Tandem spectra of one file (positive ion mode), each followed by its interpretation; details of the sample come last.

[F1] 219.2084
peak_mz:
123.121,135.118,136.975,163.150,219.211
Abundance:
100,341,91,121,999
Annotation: Tentative composition C16H27+. This scan alone may not settle the call. RT 7.2 min.

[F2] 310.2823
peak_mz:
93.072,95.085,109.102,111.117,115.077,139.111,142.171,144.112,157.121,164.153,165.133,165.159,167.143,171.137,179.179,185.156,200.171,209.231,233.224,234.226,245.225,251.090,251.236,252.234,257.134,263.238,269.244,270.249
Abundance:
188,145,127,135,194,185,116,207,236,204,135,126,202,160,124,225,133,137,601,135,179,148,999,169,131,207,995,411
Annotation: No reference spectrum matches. No formula scored well. Small ions: 144.112 C6H14N3O+, 109.102 C8H13+. RT 7.5 min.

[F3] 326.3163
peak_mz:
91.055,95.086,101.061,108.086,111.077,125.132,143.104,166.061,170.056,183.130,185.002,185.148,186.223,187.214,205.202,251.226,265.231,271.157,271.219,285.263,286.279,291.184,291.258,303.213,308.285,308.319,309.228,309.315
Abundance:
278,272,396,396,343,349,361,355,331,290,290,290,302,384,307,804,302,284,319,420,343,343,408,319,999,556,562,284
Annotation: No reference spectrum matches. No formula scored well. Small ions: 125.132 C9H17+, 95.086 C7H11+, 91.055 C7H7+. RT 7.0 min.

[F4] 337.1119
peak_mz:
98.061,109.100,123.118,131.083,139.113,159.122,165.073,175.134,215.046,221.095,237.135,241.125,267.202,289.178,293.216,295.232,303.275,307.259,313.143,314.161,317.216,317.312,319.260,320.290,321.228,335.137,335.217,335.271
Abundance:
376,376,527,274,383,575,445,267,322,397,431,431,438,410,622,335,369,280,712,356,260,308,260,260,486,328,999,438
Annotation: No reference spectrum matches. No formula scored well. Small ions: 159.122 C6H15N4O+, 123.118 C9H15+. RT 6.9 min.

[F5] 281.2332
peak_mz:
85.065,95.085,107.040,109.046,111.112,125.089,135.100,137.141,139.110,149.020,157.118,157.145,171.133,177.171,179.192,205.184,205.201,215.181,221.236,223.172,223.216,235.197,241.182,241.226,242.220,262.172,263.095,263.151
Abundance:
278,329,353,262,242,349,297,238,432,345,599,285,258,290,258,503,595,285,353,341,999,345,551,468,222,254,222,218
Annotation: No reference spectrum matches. No formula scored well. RT 6.9 min.

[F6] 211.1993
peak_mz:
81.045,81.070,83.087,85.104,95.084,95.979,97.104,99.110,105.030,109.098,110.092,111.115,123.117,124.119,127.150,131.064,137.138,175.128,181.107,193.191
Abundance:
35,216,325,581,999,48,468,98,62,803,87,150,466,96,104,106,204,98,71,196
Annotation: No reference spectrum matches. No formula scored well. RT 7.0 min.

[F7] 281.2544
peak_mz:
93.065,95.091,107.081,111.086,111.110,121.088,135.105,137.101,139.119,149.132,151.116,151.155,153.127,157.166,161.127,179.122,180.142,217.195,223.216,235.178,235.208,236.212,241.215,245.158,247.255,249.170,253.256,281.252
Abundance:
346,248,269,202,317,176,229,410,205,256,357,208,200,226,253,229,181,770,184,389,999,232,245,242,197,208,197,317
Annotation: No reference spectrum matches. No formula scored well. RT 6.9 min.

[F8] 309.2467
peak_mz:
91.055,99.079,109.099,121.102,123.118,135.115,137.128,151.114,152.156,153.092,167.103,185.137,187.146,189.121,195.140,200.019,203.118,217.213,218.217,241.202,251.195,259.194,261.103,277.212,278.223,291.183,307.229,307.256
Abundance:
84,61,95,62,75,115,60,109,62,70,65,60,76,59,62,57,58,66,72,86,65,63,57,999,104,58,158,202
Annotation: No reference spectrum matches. No formula scored well. Small ions: 91.055 C7H7+. RT 7.1 min.

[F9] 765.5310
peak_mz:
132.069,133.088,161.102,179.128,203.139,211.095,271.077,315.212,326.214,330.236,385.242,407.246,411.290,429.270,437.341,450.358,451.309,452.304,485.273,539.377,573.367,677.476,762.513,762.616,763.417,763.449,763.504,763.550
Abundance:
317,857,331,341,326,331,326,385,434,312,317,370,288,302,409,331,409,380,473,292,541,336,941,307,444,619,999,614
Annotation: Tentative composition C38H78NaO13+. Another ion of the same compound would help confirm this. RT 7.3 min.

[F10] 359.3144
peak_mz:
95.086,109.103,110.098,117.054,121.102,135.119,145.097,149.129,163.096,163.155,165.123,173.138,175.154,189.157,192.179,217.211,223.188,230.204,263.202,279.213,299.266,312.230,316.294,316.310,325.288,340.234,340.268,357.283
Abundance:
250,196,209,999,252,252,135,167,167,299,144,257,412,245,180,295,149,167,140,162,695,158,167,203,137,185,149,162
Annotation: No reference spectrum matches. No formula scored well. Losses from the precursor: HNCO to 316.310. Small ions: 173.138 C7H17N4O+, 163.155 C6H19N4O+, 121.102 C9H13+, 117.054 C5H9O3+, 95.086 C7H11+. RT 6.9 min.

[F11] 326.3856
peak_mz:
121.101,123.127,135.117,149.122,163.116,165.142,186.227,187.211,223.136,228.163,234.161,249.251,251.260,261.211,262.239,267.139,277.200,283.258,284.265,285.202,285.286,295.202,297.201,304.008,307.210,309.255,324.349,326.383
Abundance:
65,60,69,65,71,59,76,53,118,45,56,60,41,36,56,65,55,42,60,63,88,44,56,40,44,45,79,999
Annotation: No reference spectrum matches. No formula scored well. Small ions: 121.101 C9H13+. RT 6.9 min.

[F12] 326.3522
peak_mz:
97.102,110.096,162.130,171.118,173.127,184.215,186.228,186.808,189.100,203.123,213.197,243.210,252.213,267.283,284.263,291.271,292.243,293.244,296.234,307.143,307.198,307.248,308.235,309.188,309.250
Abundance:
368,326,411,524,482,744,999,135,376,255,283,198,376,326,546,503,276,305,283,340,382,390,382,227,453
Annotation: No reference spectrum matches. No formula scored well. Small ions: 110.096 C7H12N+. RT 6.9 min.

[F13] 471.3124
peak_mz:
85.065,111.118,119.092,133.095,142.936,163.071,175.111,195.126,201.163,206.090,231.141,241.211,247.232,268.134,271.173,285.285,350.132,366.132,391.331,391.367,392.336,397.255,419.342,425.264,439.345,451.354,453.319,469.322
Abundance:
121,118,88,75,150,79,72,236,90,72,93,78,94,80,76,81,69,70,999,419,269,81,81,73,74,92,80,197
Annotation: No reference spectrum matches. No formula scored well. Small ions: 111.118 C8H15+, 85.065 C5H9O+. RT 6.9 min.

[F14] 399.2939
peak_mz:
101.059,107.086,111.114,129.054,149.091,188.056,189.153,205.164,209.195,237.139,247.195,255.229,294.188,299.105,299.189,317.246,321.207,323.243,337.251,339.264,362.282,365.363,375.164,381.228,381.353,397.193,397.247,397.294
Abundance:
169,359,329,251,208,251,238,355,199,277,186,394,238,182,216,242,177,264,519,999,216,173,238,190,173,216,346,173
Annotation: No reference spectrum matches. No formula scored well. Small ions: 149.091 C5H13N2O3+, 107.086 C8H11+. RT 6.8 min.

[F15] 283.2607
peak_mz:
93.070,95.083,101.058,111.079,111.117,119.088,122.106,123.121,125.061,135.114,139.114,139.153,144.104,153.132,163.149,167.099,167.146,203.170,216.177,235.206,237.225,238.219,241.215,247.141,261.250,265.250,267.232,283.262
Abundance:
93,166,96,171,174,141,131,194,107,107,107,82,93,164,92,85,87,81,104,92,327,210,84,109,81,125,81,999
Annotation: Composition C18H35O2+; not identified further. This scan alone may not settle the call. RT 7.1 min.

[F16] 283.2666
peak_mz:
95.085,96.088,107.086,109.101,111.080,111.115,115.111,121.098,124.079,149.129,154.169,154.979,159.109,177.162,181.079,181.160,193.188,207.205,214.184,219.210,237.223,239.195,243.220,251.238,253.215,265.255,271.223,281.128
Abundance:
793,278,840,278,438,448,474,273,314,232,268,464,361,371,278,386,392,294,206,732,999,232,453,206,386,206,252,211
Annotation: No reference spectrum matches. No formula scored well. Losses from the precursor: H2O to 265.255. RT 7.1 min.

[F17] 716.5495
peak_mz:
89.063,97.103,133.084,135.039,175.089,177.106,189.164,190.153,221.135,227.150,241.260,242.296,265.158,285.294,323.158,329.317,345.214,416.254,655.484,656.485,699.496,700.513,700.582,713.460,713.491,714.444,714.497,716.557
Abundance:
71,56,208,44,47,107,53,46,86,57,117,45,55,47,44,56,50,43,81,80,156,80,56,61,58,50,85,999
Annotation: Composition C36H78NO12+; not identified further. This scan alone may not settle the call. RT 7.3 min.

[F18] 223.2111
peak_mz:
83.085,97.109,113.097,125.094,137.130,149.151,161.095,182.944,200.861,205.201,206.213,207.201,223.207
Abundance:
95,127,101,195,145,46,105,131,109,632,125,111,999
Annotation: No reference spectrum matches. No formula scored well. Losses from the precursor: H2O to 205.201. RT 6.9 min.

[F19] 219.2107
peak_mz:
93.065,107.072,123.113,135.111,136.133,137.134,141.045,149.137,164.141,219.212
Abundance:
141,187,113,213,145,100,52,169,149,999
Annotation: Tentative composition C16H27+. RT 7.2 min.

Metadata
Organism or sample type: Homo sapiens
Mass spectrometer: maXis
Preparation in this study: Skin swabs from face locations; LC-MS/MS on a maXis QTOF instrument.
Time: day 1, 4 hours after first use
Material: facial skin swab
Treatment: Colgate facial cleanser
Data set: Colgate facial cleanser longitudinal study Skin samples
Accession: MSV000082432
